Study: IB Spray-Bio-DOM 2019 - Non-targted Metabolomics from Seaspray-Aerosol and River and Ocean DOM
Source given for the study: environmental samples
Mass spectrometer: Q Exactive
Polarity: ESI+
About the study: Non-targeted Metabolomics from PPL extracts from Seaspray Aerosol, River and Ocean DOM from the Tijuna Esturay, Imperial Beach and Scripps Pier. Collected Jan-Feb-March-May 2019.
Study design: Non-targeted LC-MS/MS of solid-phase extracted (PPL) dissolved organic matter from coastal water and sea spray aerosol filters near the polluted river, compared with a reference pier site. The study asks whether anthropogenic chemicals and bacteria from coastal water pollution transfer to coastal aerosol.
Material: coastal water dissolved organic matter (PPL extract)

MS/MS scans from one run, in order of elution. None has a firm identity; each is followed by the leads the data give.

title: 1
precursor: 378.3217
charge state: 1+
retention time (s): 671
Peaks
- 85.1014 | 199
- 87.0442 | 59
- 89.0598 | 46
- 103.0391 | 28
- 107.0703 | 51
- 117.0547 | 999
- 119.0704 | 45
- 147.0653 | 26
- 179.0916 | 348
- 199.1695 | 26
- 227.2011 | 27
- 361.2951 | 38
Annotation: [M+NH4]+ of C20H40O5; a weak lead is methyl 2-[2-(2-tridecoxyethoxy)ethoxy]acetate, CCCCCCCCCCCCCOCCOCCOCC(=O)OC or something close to it.
Candidates for C20H40O5 [M+NH4]+, with the chance of each: methyl 2-[2-(2-tridecoxyethoxy)ethoxy]acetate, CCCCCCCCCCCCCOCCOCCOCC(=O)OC, p=54%; other, p=46%

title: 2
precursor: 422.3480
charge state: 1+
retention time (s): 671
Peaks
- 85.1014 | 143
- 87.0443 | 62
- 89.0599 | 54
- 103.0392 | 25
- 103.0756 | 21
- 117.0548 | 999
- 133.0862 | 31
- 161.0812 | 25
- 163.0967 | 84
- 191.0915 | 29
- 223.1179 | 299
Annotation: [M+NH4]+ of C22H44O6; a weak lead is methyl 2-[2-[2-(2-tridecoxyethoxy)ethoxy]ethoxy]acetate, CCCCCCCCCCCCCOCCOCCOCCOCC(=O)OC or something close to it.
Candidates for C22H44O6 [M+NH4]+, with the chance of each: methyl 2-[2-[2-(2-tridecoxyethoxy)ethoxy]ethoxy]acetate, CCCCCCCCCCCCCOCCOCCOCCOCC(=O)OC, p=62%; other, p=38%

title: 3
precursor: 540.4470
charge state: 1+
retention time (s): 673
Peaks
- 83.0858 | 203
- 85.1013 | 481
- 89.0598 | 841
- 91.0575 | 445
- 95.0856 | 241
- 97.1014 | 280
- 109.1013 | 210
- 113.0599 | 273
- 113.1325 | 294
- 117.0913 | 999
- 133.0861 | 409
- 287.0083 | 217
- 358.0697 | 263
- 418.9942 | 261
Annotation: Ion C28H62NO8+, likely [M+NH4]+ of C28H58O8; structure open. A better scan would help confirm this.

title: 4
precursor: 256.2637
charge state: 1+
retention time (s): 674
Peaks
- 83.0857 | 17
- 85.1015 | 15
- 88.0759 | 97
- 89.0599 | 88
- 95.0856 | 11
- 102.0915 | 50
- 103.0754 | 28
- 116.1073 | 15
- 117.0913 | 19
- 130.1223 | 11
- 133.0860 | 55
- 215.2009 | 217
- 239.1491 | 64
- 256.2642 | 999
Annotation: Ion formula probably C16H34NO+.

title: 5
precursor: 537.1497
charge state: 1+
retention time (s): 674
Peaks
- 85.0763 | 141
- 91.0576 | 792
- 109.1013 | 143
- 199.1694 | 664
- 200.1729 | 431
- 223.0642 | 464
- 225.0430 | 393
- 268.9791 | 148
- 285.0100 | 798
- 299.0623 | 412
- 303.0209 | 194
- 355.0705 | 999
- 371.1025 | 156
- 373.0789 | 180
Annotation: Reads as siloxane background ion.

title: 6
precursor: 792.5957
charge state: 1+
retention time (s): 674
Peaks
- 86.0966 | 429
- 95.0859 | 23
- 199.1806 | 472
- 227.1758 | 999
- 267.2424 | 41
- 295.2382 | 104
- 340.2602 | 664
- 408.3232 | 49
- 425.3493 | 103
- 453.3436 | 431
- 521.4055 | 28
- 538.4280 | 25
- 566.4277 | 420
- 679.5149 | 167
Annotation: Ion formula probably C42H78N7O7+.
Candidates for C42H77N7O7 [M+H]+, with the chance of each: CC(C)CC1NC(=O)C(CC(C)C)NC(=O)C(CC(C)C)NC(=O)C(CC(C)C)NC(=O)C(CC(C)C)NC(=O)C(CC(C)C)NC(=O)C(CC(C)C)NC1=O (in silico), p=14%; other, p=86%

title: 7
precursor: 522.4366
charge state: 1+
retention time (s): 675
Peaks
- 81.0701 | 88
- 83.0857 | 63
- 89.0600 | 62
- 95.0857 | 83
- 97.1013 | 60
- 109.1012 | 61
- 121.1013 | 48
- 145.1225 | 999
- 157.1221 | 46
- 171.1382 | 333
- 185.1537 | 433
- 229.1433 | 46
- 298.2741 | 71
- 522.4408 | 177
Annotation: Ion formula probably C28H60NO7+.

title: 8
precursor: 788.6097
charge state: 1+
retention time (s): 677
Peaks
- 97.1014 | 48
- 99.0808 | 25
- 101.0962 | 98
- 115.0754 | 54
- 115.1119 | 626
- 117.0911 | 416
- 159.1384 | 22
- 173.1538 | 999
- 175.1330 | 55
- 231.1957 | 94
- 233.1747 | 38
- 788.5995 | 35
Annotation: Ion C40H86NO13+, likely [M+NH4]+ of C40H82O13; structure open.
Candidates for C40H82O13 [M+NH4]+, with the chance of each: CCCCOCC(C)OCC(C)OCC(C)OCC(C)OCC(C)OCC(C)OCC(C)OCC(C)OCC(C)OCC(C)OCC(C)OCC(C)O, p=49%; CCCCOC(C)COC(C)COC(C)COC(C)COC(C)COC(C)COC(C)COC(C)COC(C)COC(C)COC(C)COC(C)CO, p=15%; other, p=36%

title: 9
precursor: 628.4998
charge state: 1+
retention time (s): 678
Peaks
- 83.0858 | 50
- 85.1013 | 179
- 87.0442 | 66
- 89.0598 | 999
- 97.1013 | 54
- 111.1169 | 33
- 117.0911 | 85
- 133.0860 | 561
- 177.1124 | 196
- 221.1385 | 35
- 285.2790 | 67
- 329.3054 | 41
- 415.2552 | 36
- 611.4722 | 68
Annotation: Ion C32H70NO10+, likely [M+NH4]+ of C32H66O10; structure open.
Candidates for C32H66O10 [M+NH4]+, with the chance of each: CCCCCCCCCCCCCCOCCOCCOCCOCCOCCOCCOCCOCCOCCO, p=30%; other, p=70%

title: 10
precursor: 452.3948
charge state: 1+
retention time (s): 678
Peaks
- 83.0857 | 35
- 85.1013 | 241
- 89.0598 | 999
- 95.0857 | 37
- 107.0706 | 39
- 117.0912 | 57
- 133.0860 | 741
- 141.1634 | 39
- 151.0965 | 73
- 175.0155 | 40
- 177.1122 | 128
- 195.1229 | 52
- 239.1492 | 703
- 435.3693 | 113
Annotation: Mass differences fit NH3 to 435.3693. [M+NH4]+ of C24H50O6; a weak lead is CCCCCCCCCCCCCCOCCOCCOCCOCCOCCO or something close to it.
Candidates for C24H50O6 [M+NH4]+, with the chance of each: CCCCCCCCCCCCCCOCCOCCOCCOCCOCCO, p=68%; other, p=32%

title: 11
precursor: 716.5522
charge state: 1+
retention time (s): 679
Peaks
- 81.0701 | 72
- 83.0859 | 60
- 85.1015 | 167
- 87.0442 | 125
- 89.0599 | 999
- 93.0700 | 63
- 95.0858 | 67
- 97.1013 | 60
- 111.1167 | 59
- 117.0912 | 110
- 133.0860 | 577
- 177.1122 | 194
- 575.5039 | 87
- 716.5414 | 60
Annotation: [M+NH4]+ of C36H74O12; a weak lead is CCCCCCCCCCCCCCOCCOCCOCCOCCOCCOCCOCCOCCOCCOCCOCCO or something close to it.
Candidates for C36H74O12 [M+NH4]+, with the chance of each: CCCCCCCCCCCCCCOCCOCCOCCOCCOCCOCCOCCOCCOCCOCCOCCO, p=67%; other, p=33%

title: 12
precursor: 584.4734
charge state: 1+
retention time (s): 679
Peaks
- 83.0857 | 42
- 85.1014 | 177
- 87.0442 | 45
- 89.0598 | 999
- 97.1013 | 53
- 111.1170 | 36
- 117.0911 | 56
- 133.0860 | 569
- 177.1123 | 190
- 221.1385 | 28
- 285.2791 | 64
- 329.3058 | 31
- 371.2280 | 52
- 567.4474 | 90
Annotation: [M+NH4]+ of C30H62O9; a weak lead is CCCCCCCCCCCCCCOCCOCCOCCOCCOCCOCCOCCOCCO or something close to it.
Candidates for C30H62O9 [M+NH4]+, with the chance of each: CCCCCCCCCCCCCCOCCOCCOCCOCCOCCOCCOCCOCCO, p=45%; other, p=55%

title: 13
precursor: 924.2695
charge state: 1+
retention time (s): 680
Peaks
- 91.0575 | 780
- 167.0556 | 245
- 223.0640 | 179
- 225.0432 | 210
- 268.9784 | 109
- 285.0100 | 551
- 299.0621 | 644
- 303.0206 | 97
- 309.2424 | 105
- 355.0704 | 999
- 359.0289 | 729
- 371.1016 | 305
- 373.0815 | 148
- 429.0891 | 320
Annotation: Reads as siloxane background ion.

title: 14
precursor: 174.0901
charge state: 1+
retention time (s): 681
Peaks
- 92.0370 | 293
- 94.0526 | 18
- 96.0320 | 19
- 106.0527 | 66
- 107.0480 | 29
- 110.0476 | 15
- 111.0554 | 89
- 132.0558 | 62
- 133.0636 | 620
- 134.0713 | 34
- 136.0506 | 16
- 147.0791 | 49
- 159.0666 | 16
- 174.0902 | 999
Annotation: By mass alone: 134.0713 C7H8N3+, 132.0558 C7H6N3+. No confident formula. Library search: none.

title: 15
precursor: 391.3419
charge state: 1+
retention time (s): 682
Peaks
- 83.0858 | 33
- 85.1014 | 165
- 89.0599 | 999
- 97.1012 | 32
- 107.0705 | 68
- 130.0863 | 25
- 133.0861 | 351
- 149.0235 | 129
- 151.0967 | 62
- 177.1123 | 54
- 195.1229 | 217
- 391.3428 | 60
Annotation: [M+H]+ of C22H46O5; probably 2-[2-[2-(2-tetradecoxyethoxy)ethoxy]ethoxy]ethanol, CCCCCCCCCCCCCCOCCOCCOCCOCCO or a near isomer.
Candidates for C22H46O5 [M+H]+, with the chance of each: 2-[2-[2-(2-tetradecoxyethoxy)ethoxy]ethoxy]ethanol, CCCCCCCCCCCCCCOCCOCCOCCOCCO, p=70%; other, p=30%

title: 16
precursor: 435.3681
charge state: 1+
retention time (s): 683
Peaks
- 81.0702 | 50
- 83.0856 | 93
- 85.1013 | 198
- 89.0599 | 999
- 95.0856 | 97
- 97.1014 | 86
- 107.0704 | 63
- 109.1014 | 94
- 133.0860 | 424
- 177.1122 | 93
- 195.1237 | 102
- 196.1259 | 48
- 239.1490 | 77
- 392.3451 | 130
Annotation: [M+H]+ of C24H50O6; a weak lead is CCCCCCCCCCCCCCOCCOCCOCCOCCOCCO or something close to it.
Candidates for C24H50O6 [M+H]+, with the chance of each: CCCCCCCCCCCCCCOCCOCCOCCOCCOCCO, p=53%; other, p=47%

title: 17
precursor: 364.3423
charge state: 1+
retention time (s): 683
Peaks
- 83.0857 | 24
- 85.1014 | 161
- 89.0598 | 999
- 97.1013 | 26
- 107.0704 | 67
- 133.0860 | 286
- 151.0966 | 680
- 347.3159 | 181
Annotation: Mass differences fit NH3 to 347.3159. [M+NH4]+ of C20H42O4; a weak lead is 2-[2-(2-tetradecoxyethoxy)ethoxy]ethanol, CCCCCCCCCCCCCCOCCOCCOCCO or something close to it. Likely class: Organooxygen compounds.
Candidates for C20H42O4 [M+NH4]+, with the chance of each: 2-[2-(2-tetradecoxyethoxy)ethoxy]ethanol, CCCCCCCCCCCCCCOCCOCCOCCO, p=45%; other, p=55%

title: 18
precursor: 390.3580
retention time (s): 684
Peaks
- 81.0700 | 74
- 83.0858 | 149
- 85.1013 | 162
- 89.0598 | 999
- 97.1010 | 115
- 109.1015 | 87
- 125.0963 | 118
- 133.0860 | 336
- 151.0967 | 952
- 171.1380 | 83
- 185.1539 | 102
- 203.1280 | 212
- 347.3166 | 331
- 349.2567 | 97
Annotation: Ion formula probably C22H48NO4+.

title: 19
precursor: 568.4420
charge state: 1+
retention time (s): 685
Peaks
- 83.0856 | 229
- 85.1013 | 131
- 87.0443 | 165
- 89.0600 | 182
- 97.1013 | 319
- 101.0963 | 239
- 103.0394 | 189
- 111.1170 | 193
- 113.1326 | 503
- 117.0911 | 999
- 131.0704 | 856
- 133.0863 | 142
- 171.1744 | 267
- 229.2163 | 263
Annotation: [M+NH4]+ of C29H58O9; a weak lead is CCCCCCCCCCCCCCCOCCOCCOCCOCCOCCOCCOCC(=O)O or something close to it. A better scan would help confirm this.
Candidates for C29H58O9 [M+NH4]+, with the chance of each: CCCCCCCCCCCCCCCOCCOCCOCCOCCOCCOCCOCC(=O)O, p=63%; other, p=37%

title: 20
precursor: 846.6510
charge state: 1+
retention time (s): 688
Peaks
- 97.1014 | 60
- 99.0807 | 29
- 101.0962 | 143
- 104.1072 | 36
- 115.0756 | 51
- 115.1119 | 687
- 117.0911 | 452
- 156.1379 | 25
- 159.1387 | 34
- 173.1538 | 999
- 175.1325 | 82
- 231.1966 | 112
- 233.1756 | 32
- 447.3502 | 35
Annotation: Ion C43H92NO14+, likely [M+NH4]+ of C43H88O14; structure open. Likely class: Organooxygen compounds.
Candidates for C43H88O14 [M+NH4]+, with the chance of each: CCCCOCC(C)OCC(C)OCC(C)OCC(C)OCC(C)OCC(C)OCC(C)OCC(C)OCC(C)OCC(C)OCC(C)OCC(C)OCC(C)O (in silico), p=17%; CCCCOC(C)COC(C)COC(C)COC(C)COC(C)COC(C)COC(C)COC(C)COC(C)COC(C)COC(C)COC(C)COC(C)CO, p=9%; other, p=74%

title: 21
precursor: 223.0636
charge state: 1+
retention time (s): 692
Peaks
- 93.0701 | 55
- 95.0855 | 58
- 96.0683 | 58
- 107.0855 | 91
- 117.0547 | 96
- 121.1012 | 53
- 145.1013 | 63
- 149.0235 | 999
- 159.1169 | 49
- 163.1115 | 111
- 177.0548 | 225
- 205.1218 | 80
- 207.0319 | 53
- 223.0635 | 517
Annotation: By mass alone: 117.0547 C5H9O3+, 107.0855 C8H11+, 95.0855 C7H11+. No confident formula. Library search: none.

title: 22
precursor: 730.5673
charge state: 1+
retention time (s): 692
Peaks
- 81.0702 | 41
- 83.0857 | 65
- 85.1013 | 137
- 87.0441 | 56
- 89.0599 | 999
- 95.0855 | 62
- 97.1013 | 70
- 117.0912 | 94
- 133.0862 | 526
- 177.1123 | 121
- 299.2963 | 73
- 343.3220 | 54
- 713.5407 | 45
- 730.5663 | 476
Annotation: [M+NH4]+ of C37H76O12; a weak lead is CCCCCCCCCCCCCCCOCCOCCOCCOCCOCCOCCOCCOCCOCCOCCOCCO or something close to it.
Candidates for C37H76O12 [M+NH4]+, with the chance of each: CCCCCCCCCCCCCCCOCCOCCOCCOCCOCCOCCOCCOCCOCCOCCOCCO, p=41%; other, p=59%

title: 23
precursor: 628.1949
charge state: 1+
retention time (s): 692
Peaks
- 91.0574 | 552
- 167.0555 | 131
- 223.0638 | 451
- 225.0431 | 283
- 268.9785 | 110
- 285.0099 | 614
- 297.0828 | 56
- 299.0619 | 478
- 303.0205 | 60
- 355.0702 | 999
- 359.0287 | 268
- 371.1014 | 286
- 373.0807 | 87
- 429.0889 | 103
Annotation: Reads as siloxane background ion.

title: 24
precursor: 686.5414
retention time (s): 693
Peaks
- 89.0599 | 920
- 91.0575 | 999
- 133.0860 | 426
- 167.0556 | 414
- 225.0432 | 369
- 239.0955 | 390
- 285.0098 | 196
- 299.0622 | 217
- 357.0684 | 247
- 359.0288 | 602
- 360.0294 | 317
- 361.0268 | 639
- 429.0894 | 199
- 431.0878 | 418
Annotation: Composition C35H76NO11+; not identified further. A better scan would help confirm this.

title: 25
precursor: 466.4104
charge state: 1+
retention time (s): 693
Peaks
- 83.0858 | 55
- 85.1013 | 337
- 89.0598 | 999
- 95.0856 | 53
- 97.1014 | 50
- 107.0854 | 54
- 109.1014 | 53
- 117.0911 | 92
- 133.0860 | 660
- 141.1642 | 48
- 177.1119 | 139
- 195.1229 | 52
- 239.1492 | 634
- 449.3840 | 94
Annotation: [M+NH4]+ of C25H52O6; a weak lead is CCCCCCCCCCCCCCCOCCOCCOCCOCCOCCO or something close to it.
Candidates for C25H52O6 [M+NH4]+, with the chance of each: CCCCCCCCCCCCCCCOCCOCCOCCOCCOCCO, p=52%; other, p=48%

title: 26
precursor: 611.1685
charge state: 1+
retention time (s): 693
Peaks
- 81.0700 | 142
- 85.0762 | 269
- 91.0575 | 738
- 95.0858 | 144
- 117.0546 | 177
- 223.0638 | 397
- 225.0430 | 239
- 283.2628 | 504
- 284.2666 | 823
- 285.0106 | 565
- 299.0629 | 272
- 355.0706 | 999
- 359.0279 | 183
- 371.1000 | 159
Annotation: Reads as siloxane background ion. A better scan would help confirm this.

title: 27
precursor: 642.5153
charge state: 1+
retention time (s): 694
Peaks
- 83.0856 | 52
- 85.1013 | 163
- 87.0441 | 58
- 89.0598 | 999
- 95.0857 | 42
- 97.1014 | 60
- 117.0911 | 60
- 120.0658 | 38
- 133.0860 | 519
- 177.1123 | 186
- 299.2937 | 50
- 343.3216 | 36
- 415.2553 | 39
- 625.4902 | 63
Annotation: [M+NH4]+ of C33H68O10; a weak lead is CCCCCCCCCCCCCCCOCCOCCOCCOCCOCCOCCOCCOCCOCCO or something close to it.
Candidates for C33H68O10 [M+NH4]+, with the chance of each: CCCCCCCCCCCCCCCOCCOCCOCCOCCOCCOCCOCCOCCOCCO, p=51%; other, p=49%

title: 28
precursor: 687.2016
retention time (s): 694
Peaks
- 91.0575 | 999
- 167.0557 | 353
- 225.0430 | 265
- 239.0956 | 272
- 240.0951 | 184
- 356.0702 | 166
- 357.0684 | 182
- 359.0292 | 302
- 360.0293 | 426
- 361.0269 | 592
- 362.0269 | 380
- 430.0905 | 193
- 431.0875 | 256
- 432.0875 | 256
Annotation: No confident formula. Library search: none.

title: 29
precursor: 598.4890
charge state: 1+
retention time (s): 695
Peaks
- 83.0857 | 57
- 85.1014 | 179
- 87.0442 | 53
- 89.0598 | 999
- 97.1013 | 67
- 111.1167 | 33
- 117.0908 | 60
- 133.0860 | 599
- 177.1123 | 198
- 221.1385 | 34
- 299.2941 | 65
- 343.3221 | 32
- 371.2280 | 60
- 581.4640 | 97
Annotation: [M+NH4]+ of C31H64O9; a weak lead is CCCCCCCCCCCCCCCOCCOCCOCCOCCOCCOCCOCCOCCO or something close to it. Likely class: Organooxygen compounds.
Candidates for C31H64O9 [M+NH4]+, with the chance of each: CCCCCCCCCCCCCCCOCCOCCOCCOCCOCCOCCOCCOCCO, p=68%; other, p=32%
